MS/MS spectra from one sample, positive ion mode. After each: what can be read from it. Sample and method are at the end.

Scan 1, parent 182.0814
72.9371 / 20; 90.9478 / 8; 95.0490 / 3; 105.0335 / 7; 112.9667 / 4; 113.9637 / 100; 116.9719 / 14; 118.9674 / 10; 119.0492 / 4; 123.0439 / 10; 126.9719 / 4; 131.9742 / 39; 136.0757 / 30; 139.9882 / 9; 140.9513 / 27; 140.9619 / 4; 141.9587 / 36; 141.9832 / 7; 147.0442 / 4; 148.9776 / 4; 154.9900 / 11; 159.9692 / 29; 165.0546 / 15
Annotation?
Ion formula C9H12NO3+; adduct and structure open. Much of the strong signal is not assigned to this ion. RT 2.1 min.

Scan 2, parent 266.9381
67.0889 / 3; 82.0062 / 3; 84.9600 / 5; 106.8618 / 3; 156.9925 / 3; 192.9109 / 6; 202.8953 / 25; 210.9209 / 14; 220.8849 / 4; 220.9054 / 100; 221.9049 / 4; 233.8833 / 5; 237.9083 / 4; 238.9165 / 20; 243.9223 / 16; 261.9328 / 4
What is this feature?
Likely inorganic or metal-containing ion. RT 2.2 min.

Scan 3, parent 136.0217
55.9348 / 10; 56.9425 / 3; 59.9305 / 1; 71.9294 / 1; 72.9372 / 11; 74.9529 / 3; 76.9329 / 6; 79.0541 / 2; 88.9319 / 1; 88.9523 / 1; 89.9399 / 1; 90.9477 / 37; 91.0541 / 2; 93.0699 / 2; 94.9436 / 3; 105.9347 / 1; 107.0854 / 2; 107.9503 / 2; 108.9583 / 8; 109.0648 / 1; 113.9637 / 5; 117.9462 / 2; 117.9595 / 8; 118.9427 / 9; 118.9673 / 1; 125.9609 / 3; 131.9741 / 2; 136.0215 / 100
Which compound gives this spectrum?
Likely inorganic or metal-containing ion. RT 1.8 min.

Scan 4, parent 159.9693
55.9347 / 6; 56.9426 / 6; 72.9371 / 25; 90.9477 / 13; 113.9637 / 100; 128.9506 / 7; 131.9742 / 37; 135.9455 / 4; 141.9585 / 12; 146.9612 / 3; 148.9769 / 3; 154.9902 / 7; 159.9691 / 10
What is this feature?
Likely inorganic or metal-containing ion. RT 1.8 min.

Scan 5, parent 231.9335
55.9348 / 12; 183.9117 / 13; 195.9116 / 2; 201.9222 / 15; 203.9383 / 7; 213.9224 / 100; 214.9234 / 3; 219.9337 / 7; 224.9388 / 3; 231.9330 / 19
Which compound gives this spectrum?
Likely inorganic or metal-containing ion. RT 1.9 min.

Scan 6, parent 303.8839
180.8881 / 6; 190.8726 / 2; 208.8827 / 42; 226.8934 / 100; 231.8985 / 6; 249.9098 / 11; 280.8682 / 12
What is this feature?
Likely inorganic or metal-containing ion. RT 2.0 min.

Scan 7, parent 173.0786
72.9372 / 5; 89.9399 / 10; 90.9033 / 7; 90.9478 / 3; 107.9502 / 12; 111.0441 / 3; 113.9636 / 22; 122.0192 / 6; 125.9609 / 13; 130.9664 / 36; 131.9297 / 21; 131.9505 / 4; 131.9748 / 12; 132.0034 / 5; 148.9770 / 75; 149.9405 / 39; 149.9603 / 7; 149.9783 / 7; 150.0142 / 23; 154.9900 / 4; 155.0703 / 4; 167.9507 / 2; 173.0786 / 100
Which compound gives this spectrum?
Ion formula probably C6H14NaO4+. The call may need more than this one scan. Much of the strong signal is not assigned to this ion. RT 2.1 min.

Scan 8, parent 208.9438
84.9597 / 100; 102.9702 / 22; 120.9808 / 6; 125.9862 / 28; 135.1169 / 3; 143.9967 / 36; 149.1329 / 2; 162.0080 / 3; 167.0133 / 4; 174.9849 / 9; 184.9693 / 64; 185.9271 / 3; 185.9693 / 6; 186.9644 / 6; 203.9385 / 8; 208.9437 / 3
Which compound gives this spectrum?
Likely inorganic or metal-containing ion. RT 2.1 min.

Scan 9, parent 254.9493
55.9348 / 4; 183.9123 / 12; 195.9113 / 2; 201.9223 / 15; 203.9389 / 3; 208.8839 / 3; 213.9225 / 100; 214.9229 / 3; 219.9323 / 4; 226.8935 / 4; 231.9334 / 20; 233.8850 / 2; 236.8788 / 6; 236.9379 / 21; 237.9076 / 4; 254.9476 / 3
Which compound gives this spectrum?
Likely inorganic or metal-containing ion. RT 1.8 min.

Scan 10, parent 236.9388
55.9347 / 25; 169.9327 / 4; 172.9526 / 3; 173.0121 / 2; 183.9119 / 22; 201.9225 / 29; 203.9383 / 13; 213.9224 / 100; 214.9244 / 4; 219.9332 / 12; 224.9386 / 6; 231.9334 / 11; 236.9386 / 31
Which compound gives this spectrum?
Likely inorganic or metal-containing ion. RT 2.3 min.

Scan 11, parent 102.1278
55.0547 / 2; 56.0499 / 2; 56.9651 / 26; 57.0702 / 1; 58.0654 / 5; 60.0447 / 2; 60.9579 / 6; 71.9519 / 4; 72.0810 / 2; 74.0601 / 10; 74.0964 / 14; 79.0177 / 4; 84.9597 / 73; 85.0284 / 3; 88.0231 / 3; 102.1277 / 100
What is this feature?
Ion C6H16N+, likely [M+H]+ of C6H15N; structure open. RT 2.0 min.

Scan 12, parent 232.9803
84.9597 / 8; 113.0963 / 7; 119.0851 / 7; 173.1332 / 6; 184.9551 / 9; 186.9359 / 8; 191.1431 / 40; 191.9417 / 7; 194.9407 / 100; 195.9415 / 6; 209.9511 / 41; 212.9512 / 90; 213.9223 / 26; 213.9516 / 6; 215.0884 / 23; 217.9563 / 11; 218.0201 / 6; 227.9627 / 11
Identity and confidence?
Likely inorganic or metal-containing ion. RT 2.1 min.

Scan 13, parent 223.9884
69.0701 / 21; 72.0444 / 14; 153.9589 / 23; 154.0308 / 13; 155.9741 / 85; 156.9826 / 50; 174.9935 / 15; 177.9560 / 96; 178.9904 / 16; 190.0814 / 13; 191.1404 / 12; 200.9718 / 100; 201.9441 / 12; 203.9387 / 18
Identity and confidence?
Likely inorganic or metal-containing ion. RT 1.7 min.

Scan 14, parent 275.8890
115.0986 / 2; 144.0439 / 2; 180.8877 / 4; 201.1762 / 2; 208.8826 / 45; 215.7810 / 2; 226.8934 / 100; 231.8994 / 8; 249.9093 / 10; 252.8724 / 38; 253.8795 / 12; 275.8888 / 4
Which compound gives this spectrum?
Likely inorganic or metal-containing ion. RT 2.0 min.

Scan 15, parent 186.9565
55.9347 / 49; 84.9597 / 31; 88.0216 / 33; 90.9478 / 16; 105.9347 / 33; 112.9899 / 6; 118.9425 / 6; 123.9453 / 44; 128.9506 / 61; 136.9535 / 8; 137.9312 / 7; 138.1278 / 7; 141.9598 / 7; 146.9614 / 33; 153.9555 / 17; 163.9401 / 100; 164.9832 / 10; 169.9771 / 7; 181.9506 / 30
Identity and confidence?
Likely inorganic or metal-containing ion. RT 2.0 min.

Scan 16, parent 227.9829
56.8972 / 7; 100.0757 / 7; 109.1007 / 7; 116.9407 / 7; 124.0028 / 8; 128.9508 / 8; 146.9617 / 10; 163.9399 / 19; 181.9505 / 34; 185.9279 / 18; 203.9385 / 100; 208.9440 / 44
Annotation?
Likely inorganic or metal-containing ion. RT 2.2 min.

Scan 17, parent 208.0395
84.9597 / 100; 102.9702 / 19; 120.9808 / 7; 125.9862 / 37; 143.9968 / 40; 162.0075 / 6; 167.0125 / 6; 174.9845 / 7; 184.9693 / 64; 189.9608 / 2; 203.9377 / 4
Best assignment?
Probably not a sample metabolite as such: calcium adduct ion, CaC7H10N3O2+. RT 2.1 min.

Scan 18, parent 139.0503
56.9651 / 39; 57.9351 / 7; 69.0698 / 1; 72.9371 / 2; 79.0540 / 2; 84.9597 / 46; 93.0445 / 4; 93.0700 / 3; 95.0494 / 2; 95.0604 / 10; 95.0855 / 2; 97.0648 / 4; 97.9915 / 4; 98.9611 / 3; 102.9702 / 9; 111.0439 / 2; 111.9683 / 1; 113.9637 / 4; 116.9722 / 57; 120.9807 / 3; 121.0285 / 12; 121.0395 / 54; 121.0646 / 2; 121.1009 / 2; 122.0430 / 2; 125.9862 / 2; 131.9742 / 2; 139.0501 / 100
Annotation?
Ion formula C6H7N2O2+; adduct and structure open. RT 1.9 min.

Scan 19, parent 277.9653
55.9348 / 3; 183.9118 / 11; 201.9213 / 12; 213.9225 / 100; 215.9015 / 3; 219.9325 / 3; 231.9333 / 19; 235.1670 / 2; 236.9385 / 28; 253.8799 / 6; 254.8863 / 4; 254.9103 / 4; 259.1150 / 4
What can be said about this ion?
Likely inorganic or metal-containing ion. RT 2.3 min.

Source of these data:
MS platform: Q Exactive
Method: LC-MS/MS, Q Exactive, DDA
Run type: blank
Data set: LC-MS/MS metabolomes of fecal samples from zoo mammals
